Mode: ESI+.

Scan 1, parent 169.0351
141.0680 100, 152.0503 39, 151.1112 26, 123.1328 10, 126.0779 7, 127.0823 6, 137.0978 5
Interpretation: The ion is C5H5N4O3+. A better scan would help confirm this. Some main peaks are unassigned, so the spectrum may be mixed. Elutes at 204 s.

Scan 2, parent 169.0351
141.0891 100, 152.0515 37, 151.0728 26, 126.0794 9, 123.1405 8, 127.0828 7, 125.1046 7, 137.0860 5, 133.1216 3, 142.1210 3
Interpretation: The ion is C5H5N4O3+. A better scan would help confirm this. Some main peaks are unassigned, so the spectrum may be mixed. Elutes at 205 s.

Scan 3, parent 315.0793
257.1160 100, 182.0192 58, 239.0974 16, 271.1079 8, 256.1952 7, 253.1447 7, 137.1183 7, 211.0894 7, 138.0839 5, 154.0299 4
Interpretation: Best ion formula, uncertain: C10H16N2NaO8+. A better scan would help confirm this. Some main peaks are unassigned, so the spectrum may be mixed. Elutes at 205 s.

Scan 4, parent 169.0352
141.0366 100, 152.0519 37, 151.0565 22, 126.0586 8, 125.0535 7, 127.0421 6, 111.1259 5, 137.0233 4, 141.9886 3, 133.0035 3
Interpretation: The ion is C5H5N4O3+. A better scan would help confirm this. Elutes at 206 s.

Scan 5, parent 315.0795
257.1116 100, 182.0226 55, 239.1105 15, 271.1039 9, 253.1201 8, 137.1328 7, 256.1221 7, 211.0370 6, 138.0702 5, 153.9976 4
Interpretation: Best ion formula, uncertain: C10H16N2NaO8+. A better scan would help confirm this. Some main peaks are unassigned, so the spectrum may be mixed. Elutes at 206 s.

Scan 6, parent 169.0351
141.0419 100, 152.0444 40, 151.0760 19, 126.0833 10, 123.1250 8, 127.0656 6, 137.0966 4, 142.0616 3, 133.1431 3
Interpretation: Likely Uric acid, O=c1[nH]c(=O)c2[nH]c(O)nc2[nH]1 (C5H4N4O3, [M+H]+). A better scan would help confirm this. Elutes at 207 s.
Assigned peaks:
141.0419: C4H5N4O2+
Possible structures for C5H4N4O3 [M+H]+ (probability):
76% Uric acid, O=c1[nH]c(=O)c2[nH]c(O)nc2[nH]1
24% other

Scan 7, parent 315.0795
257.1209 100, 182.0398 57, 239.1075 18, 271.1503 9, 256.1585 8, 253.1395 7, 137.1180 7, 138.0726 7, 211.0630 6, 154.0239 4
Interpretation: Best ion formula, uncertain: C10H16N2NaO8+. Some main peaks are unassigned, so the spectrum may be mixed. Elutes at 207 s.

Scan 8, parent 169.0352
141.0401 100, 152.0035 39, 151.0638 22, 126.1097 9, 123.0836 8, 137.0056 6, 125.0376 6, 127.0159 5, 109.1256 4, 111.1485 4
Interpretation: Likely Uric acid, O=c1[nH]c(=O)c2[nH]c(O)nc2[nH]1 (C5H4N4O3, [M+H]+). A better scan would help confirm this. Elutes at 208 s.
Assigned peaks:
141.0401: C4H5N4O2+
Possible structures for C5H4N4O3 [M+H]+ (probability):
76% Uric acid, O=c1[nH]c(=O)c2[nH]c(O)nc2[nH]1
24% other

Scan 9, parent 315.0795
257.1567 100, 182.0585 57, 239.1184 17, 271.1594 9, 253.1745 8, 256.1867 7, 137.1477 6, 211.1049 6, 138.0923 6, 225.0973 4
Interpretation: Best ion formula, uncertain: C10H16N2NaO8+. A better scan would help confirm this. Some main peaks are unassigned, so the spectrum may be mixed. Elutes at 208 s.

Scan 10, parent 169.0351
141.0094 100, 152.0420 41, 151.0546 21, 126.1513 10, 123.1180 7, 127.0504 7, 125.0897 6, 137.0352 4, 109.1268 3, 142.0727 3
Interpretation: The ion is C5H5N4O3+. A better scan would help confirm this. Some main peaks are unassigned, so the spectrum may be mixed. Elutes at 209 s.

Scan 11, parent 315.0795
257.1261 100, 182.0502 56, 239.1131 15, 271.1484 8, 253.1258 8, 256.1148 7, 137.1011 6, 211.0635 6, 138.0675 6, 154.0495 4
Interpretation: Best ion formula, uncertain: C10H16N2NaO8+. A better scan would help confirm this. Some main peaks are unassigned, so the spectrum may be mixed. Elutes at 209 s.

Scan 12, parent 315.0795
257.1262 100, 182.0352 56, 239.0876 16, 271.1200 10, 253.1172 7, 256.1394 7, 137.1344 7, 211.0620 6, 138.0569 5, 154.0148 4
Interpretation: Best ion formula, uncertain: C10H16N2NaO8+. A better scan would help confirm this. Some main peaks are unassigned, so the spectrum may be mixed. Elutes at 210 s.

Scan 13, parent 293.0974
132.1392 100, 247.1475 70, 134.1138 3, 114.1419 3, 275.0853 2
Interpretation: Best ion formula, uncertain: C10H17N2O8+. Another ion of the same compound would help confirm this. Some main peaks are unassigned, so the spectrum may be mixed. Elutes at 211 s.

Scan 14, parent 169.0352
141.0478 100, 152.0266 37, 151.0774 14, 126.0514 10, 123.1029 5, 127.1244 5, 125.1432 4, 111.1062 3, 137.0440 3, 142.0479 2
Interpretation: Best ion formula, uncertain: C5H5N4O3+. A better scan would help confirm this. Some main peaks are unassigned, so the spectrum may be mixed. Elutes at 211 s.

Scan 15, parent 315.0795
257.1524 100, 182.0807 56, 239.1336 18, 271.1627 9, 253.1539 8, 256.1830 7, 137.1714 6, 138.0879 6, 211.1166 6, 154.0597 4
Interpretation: The ion is C10H16N2NaO8+. A better scan would help confirm this. Some main peaks are unassigned, so the spectrum may be mixed. Elutes at 211 s.

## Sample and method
Source: Homo sapiens
Instrument: LTQ Orbitrap Velos (Thermo Scientific)
Preparation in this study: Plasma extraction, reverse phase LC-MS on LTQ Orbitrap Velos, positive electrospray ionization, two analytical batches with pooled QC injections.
Sample metadata: material: maternal plasma
Title: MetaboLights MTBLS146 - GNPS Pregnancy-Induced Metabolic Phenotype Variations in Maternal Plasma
